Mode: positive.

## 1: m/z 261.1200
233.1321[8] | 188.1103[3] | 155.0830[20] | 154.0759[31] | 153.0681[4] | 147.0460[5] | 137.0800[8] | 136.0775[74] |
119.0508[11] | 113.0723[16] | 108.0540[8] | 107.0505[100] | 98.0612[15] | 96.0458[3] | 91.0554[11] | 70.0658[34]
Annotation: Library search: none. No formula scored well. Low-mass fragments fit 98.0612 C5H8NO+, 70.0658 C4H8N+. Possible markers: 70.0658 (proline immonium). Retention time: 1.8 min.

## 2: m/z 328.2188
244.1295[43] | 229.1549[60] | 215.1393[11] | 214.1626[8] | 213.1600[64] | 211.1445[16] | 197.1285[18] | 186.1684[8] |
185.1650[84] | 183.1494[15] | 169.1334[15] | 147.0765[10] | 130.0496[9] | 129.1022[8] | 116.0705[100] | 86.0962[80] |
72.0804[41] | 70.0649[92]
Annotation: [M+H]+ of C16H29N3O4; a weak lead is Leu-Val-Pro, CC(C)CC(N)C(=O)NC(C(=O)N1CCCC1C(=O)O)C(C)C or something close to it. Retention time: 1.1 min.
Peak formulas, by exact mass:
- m/z 70.0649 C4H8N+
- m/z 72.0804 C4H10N+
- m/z 86.0962 C5H12N+
- m/z 116.0705 C5H10NO2+
- m/z 129.1022 C6H13N2O+
- m/z 130.0496 C5H8NO3+
- m/z 147.0765 C5H11N2O3+
- m/z 169.1334 C9H17N2O+
- m/z 185.1650 C10H21N2O+
- m/z 197.1285 C10H17N2O2+
- m/z 211.1445 C11H19N2O2+
- m/z 213.1600 C11H21N2O2+
- m/z 215.1393 C10H19N2O3+
- m/z 229.1549 C11H21N2O3+ (C5H9NO lost)
- m/z 244.1295 C10H18N3O4+ (C6H12 lost)
Ranked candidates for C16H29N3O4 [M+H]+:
- Ile-Val-Pro, CCC(C)C(N)C(=O)NC(C(=O)N1CCCC1C(=O)O)C(C)C, p=10%
- Val-Ile-Pro, CCC(C)C(NC(=O)C(N)C(C)C)C(=O)N1CCCC1C(=O)O, p=8%
- Leu-Val-Pro, CC(C)CC(N)C(=O)NC(C(=O)N1CCCC1C(=O)O)C(C)C, p=6%
- Val-Leu-Pro, CC(C)CC(NC(=O)C(N)C(C)C)C(=O)N1CCCC1C(=O)O, p=4%
- other, p=72%

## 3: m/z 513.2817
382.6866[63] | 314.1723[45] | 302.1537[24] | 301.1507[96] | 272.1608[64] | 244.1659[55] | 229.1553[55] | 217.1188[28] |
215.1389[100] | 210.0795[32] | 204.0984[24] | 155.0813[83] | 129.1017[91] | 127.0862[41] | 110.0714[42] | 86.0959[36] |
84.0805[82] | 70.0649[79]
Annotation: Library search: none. No formula scored well. Low-mass fragments fit 86.0959 C5H12N+, 84.0805 C5H10N+, 70.0649 C4H8N+. Possible markers: 86.0959 (leucine or isoleucine immonium), 84.0805 (lysine or pipecolate immonium), 70.0649 (proline immonium). Retention time: 1.0 min.

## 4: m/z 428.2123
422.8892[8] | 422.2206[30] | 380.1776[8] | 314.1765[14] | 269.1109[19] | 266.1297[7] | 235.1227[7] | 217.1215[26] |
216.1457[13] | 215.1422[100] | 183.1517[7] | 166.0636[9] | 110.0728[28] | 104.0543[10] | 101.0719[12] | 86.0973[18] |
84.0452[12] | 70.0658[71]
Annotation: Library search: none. No formula scored well. Low-mass fragments fit 101.0719 C4H9N2O+, 86.0973 C5H12N+, 84.0452 C4H6NO+, 70.0658 C4H8N+. Possible markers: 86.0973 (leucine or isoleucine immonium), 70.0658 (proline immonium). Retention time: 1.9 min.

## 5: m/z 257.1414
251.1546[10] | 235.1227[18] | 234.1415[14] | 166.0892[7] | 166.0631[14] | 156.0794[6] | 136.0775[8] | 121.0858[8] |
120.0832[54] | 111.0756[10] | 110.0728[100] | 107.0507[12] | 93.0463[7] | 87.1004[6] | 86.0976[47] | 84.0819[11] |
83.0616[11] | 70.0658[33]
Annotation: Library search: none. No formula scored well. Low-mass fragments fit 86.0976 C5H12N+, 84.0819 C5H10N+, 83.0616 C4H7N2+, 70.0658 C4H8N+. Possible markers: 86.0976 (leucine or isoleucine immonium), 70.0658 (proline immonium). Retention time: 1.9 min.

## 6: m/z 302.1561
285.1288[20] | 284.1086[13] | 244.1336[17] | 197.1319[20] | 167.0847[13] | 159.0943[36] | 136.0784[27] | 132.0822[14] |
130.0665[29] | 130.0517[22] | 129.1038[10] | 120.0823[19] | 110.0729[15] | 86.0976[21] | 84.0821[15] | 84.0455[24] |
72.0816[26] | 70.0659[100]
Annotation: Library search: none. No formula scored well. Precursor loses NH3 to 285.1288. Low-mass fragments fit 86.0976 C5H12N+, 84.0821 C5H10N+, 84.0455 C4H6NO+, 72.0816 C4H10N+, 70.0659 C4H8N+. Possible markers: 86.0976 (leucine or isoleucine immonium), 84.0455 (glutamate or glutamine fragment), 70.0659 (proline immonium). Retention time: 1.9 min.

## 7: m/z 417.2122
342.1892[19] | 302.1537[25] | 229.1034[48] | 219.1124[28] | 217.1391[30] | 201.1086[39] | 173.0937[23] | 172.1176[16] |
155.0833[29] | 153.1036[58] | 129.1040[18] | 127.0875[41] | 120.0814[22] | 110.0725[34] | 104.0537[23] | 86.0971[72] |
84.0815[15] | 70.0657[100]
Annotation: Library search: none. No formula scored well. Low-mass fragments fit 127.0875 C6H11N2O+, 120.0814 C8H10N+, 86.0971 C5H12N+, 84.0815 C5H10N+, 70.0657 C4H8N+. Possible markers: 120.0814 (phenylalanine immonium), 86.0971 (leucine or isoleucine immonium), 84.0815 (lysine or pipecolate immonium). Retention time: 1.6 min.

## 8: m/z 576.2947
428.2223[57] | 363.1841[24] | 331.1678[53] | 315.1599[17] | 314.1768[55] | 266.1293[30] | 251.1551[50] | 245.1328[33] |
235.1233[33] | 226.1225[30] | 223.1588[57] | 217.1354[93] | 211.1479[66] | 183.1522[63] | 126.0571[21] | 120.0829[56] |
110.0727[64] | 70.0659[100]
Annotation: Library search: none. No formula scored well. Low-mass fragments fit 70.0659 C4H8N+. Possible markers: 70.0659 (proline immonium). Retention time: 1.9 min.

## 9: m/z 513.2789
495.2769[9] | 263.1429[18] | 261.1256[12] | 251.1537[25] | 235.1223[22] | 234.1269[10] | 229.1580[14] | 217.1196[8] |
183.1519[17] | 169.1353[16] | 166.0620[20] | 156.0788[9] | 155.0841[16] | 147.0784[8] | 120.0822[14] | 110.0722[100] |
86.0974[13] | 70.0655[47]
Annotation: Ion C26H37N6O5+, likely [M+H]+ of C26H36N6O5; structure open. Likely class: Polypeptides. Retention time: 1.8 min.
Peak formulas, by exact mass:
- m/z 70.0655 C4H8N+
- m/z 86.0974 C5H12N+
- m/z 110.0722 C5H8N3+
- m/z 155.0841 C12H11+
- m/z 234.1269 C17H16N+
- m/z 235.1223 C16H15N2+
- m/z 251.1537 C17H19N2+
- m/z 263.1429 C19H19O+
Ranked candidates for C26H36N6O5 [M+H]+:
- Angiotensin I/II (5-8), CCC(C)C(N)C(=O)NC(Cc1cnc[nH]1)C(=O)N1CCCC1C(=O)NC(Cc1ccccc1)C(=O)O, p=19%
- CC(C)CC(N)C(=O)NC(Cc1cnc[nH]1)C(=O)N1CCCC1C(=O)NC(Cc1ccccc1)C(=O)O (in silico), p=4%
- other, p=77%

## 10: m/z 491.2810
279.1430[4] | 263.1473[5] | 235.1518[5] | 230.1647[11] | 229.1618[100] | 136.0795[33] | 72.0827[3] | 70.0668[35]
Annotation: Composition C25H39N4O6+; not identified further. A better scan would help confirm this. Some main peaks are unassigned, so the spectrum may be mixed. Retention time: 2.7 min.

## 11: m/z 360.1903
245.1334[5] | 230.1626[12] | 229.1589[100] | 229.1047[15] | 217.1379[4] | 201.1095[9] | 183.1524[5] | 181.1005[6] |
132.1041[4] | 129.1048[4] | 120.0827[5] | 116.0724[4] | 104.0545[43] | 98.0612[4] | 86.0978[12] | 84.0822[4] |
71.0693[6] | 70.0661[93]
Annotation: Best ion formula, uncertain: C19H26N3O4+. May be an in-source fragment. Retention time: 2.0 min.
Peak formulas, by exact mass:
- m/z 70.0661 C4H8N+
- m/z 86.0978 C5H12N+
- m/z 98.0612 C5H8NO+
- m/z 181.1005 C14H13+

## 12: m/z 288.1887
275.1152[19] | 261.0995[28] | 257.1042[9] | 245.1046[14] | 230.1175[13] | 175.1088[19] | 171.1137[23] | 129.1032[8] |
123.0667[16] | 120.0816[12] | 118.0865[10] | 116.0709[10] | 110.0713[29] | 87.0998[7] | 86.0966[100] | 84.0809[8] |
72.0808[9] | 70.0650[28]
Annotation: Best ion formula, uncertain: C13H26N3O4+. Retention time: 1.2 min.
Peak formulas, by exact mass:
- m/z 70.0650 C4H8N+
- m/z 72.0808 C4H10N+
- m/z 84.0809 C5H10N+
- m/z 86.0966 C5H12N+
- m/z 110.0713 C5H8N3+
- m/z 116.0709 C5H10NO2+
- m/z 118.0865 C5H12NO2+
- m/z 120.0816 C8H10N+
- m/z 129.1032 C6H13N2O+
- m/z 171.1137 C8H15N2O2+
- m/z 175.1088 C7H15N2O3+
Ranked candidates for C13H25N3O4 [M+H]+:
- Leu-Gly-Val, CC(C)CC(N)C(=O)NCC(=O)NC(C(=O)O)C(C)C, p=12%
- Ile-Gly-Val, CCC(C)C(N)C(=O)NCC(=O)NC(C(=O)O)C(C)C, p=9%
- other, p=79%

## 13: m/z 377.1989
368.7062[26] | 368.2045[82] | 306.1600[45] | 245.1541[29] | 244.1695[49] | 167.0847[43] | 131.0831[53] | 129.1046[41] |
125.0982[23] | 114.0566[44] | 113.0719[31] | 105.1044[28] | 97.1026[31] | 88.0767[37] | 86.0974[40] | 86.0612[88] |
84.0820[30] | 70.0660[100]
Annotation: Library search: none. No formula scored well. Low-mass fragments fit 113.0719 C5H9N2O+, 88.0767 C4H10NO+, 86.0974 C5H12N+, 86.0612 C4H8NO+, 84.0820 C5H10N+, 70.0660 C4H8N+. Possible markers: 86.0974 (leucine or isoleucine immonium), 84.0820 (lysine or pipecolate immonium), 70.0660 (proline immonium). Retention time: 2.0 min.

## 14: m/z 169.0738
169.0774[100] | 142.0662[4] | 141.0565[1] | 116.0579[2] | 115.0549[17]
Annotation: [M+H]+ of C11H8N2; probably 5-Carboline, c1ccc2c(c1)[nH]c1ccncc12 or a near isomer. Retention time: 1.5 min.
Peak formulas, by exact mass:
- m/z 115.0549 C9H7+ (C2H2N2 lost)
- m/z 142.0662 C10H8N+ (HCN lost)
- m/z 169.0774 C11H9N2+ (precursor)
Ranked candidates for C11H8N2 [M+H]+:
- Norharman, c1ccc2c(c1)[nH]c1cnccc12, p=30%
- 5-Carboline, c1ccc2c(c1)[nH]c1ccncc12, p=5%
- other, p=65%

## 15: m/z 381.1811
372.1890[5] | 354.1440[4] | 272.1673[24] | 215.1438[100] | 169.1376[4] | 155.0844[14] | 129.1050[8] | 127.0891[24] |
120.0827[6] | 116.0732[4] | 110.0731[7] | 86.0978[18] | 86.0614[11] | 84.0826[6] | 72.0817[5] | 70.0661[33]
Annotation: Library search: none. No formula scored well. Low-mass fragments fit 86.0614 C4H8NO+, 72.0817 C4H10N+, 70.0661 C4H8N+. Possible markers: 70.0661 (proline immonium). Retention time: 2.1 min.

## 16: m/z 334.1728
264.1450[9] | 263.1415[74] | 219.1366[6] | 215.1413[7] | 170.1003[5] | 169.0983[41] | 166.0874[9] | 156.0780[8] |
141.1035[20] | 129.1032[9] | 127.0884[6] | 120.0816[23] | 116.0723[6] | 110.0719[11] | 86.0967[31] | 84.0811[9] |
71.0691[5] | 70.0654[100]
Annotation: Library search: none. No formula scored well. Low-mass fragments fit 141.1035 C7H13N2O+, 129.1032 C6H13N2O+, 120.0816 C8H10N+, 86.0967 C5H12N+, 84.0811 C5H10N+, 70.0654 C4H8N+. Possible markers: 120.0816 (phenylalanine immonium), 86.0967 (leucine or isoleucine immonium), 70.0654 (proline immonium). Retention time: 1.5 min.

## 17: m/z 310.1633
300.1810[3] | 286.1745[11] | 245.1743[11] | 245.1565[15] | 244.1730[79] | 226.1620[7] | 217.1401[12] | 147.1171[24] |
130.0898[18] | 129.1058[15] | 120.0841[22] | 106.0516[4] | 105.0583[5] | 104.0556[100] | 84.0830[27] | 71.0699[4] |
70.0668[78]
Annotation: Best ion formula, uncertain: C16H24NO5+. May be an in-source fragment. Some main peaks are unassigned, so the spectrum may be mixed. Retention time: 2.6 min.

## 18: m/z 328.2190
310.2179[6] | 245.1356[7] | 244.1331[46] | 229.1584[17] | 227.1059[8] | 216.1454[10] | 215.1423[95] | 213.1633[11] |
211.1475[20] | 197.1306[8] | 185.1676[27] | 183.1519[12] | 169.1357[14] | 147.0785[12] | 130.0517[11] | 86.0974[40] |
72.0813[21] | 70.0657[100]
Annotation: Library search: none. No formula scored well. Low-mass fragments fit 86.0974 C5H12N+, 72.0813 C4H10N+, 70.0657 C4H8N+. Possible markers: 86.0974 (leucine or isoleucine immonium), 70.0657 (proline immonium). Retention time: 1.9 min.

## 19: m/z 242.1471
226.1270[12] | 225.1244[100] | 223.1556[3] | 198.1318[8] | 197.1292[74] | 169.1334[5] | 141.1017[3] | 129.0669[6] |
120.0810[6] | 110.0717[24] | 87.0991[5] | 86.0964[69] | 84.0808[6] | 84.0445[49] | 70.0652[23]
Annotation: [M+H]+ of C11H19N3O3; a weak lead is CC(C)CC1NC(=O)C(CCC(N)=O)NC1=O or something close to it. Retention time: 1.2 min.
Peak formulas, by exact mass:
- m/z 70.0652 C4H8N+
- m/z 84.0445 C4H6NO+
- m/z 84.0808 C5H10N+
- m/z 86.0964 C5H12N+
- m/z 110.0717 C5H8N3+
- m/z 120.0810 C8H10N+
- m/z 129.0669 C5H9N2O2+
- m/z 169.1334 C9H17N2O+ (C2H3NO2 lost)
- m/z 197.1292 C10H17N2O2+ (CH3NO lost)
- m/z 225.1244 C11H17N2O3+ (NH3 lost)
Ranked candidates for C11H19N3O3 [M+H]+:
- CC(C)CC1NC(=O)C(CCC(N)=O)NC1=O, p=54%
- 3-(5-butan-2-yl-3,6-dioxopiperazin-2-yl)propanamide, CCC(C)C1NC(=O)C(CCC(N)=O)NC1=O (in silico), p=3%
- other, p=43%

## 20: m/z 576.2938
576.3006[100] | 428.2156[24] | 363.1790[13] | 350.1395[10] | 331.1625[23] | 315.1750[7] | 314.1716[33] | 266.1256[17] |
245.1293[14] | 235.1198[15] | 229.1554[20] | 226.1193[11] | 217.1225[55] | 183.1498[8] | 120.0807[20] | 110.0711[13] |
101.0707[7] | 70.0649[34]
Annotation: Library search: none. No formula scored well. Low-mass fragments fit 120.0807 C8H10N+, 101.0707 C4H9N2O+, 70.0649 C4H8N+. Possible markers: 120.0807 (phenylalanine immonium), 70.0649 (proline immonium). Retention time: 1.1 min.

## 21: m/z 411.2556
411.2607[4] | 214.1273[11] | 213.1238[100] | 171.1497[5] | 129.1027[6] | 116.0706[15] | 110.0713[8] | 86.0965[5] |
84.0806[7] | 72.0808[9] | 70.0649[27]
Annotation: [M+H]+ of C20H34N4O5; probably CC(C)C(N)C(=O)NC(C(=O)N1CCCC1C(=O)N1CCCC1C(=O)O)C(C)C or a near isomer. Retention time: 1.1 min.
Peak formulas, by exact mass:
- m/z 70.0649 C4H8N+
- m/z 72.0808 C4H10N+
- m/z 84.0806 C5H10N+
- m/z 86.0965 C5H12N+
- m/z 110.0713 C5H8N3+
- m/z 116.0706 C5H10NO2+
- m/z 129.1027 C6H13N2O+
- m/z 171.1497 C9H19N2O+
- m/z 213.1238 C10H17N2O3+
- m/z 411.2607 C20H35N4O5+ (precursor)
Ranked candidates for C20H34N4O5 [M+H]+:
- CC(C)C(N)C(=O)NC(C(=O)N1CCCC1C(=O)N1CCCC1C(=O)O)C(C)C, p=74%
- other, p=26%

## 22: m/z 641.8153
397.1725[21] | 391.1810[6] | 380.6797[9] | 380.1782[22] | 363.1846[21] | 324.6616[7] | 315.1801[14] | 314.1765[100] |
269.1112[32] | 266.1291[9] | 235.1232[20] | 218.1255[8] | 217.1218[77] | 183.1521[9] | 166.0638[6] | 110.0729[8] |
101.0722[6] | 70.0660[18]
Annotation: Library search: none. No formula scored well. Low-mass fragments fit 101.0722 C4H9N2O+, 70.0660 C4H8N+. Possible markers: 70.0660 (proline immonium). Retention time: 1.9 min.

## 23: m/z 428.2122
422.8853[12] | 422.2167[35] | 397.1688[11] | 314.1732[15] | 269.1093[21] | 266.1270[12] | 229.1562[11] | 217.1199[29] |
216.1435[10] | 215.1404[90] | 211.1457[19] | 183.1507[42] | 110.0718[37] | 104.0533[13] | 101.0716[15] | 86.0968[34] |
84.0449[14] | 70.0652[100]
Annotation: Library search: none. No formula scored well. Precursor loses CH5N to 397.1688. Low-mass fragments fit 101.0716 C4H9N2O+, 86.0968 C5H12N+, 84.0449 C4H6NO+, 70.0652 C4H8N+. Possible markers: 86.0968 (leucine or isoleucine immonium), 70.0652 (proline immonium). Retention time: 1.4 min.

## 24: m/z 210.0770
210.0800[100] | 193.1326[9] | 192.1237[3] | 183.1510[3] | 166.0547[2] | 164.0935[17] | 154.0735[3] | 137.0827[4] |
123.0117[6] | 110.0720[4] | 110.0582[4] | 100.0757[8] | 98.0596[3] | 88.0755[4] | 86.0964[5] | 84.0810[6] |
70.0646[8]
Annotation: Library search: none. No formula scored well. Low-mass fragments fit 88.0755 C4H10NO+, 84.0810 C5H10N+, 70.0646 C4H8N+. Possible markers: 84.0810 (lysine or pipecolate immonium), 70.0646 (proline immonium). Retention time: 1.2 min.

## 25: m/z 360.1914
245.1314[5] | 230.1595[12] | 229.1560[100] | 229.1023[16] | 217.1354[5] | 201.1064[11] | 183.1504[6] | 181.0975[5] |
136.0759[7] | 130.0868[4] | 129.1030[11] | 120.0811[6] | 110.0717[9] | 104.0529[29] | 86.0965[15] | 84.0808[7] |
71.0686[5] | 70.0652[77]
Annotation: Ion C16H30N3O4S+, likely [M+H]+ of C16H29N3O4S; structure open. Retention time: 1.3 min.
Peak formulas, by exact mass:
- m/z 70.0652 C4H8N+
- m/z 84.0808 C5H10N+
- m/z 86.0965 C5H12N+
- m/z 104.0529 C4H10NS+
- m/z 110.0717 C5H8N3+
- m/z 120.0811 C8H10N+
- m/z 129.1030 C6H13N2O+
- m/z 130.0868 C6H12NO2+
- m/z 136.0759 C8H10NO+
- m/z 181.0975 C9H13N2O2+
- m/z 201.1064 C9H17N2OS+
- m/z 217.1354 C10H21N2OS+
- m/z 245.1314 C11H21N2O2S+
Ranked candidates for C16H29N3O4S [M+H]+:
- Met-Pro-Leu, CSCCC(N)C(=O)N1CCCC1C(=O)NC(CC(C)C)C(=O)O, p=20%
- Met-Pro-Ile, CCC(C)C(NC(=O)C1CCCN1C(=O)C(N)CCSC)C(=O)O, p=17%
- other, p=63%

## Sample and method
Source: Burkholderia
Mass spectrometer: impact
This injection: medium: LB; strain: Burkholderia cenocepacia J2315 hmgA variant; genotype: hmgA variant; time: 48 h; extract: solid-phase extraction
Dataset: Burkholderia trimethoprim LB
